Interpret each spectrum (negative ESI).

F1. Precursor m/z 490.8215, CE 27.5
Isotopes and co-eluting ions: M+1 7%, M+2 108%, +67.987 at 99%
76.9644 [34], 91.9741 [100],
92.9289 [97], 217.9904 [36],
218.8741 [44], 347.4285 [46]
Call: Likely inorganic or metal-containing ion. Observed at 1.2 min.

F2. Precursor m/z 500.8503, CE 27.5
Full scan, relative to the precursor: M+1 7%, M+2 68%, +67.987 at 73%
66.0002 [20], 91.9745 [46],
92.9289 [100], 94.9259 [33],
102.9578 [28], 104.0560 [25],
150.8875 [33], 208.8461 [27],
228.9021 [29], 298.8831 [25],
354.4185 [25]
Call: Likely inorganic or metal-containing ion. Observed at 1.2 min.

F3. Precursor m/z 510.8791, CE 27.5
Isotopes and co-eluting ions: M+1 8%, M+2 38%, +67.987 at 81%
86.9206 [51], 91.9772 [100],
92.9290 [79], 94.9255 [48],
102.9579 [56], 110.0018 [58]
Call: Likely inorganic or metal-containing ion. Observed at 1.2 min.

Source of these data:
Sample origin: Mus musculus
Instrument: Thermo Q Exactive Orbitrap
Treatment: dimethyl fumarate
Medium: control diet
Material: blood plasma
This injection: diet: ctrl; sample source: Plasma
Project: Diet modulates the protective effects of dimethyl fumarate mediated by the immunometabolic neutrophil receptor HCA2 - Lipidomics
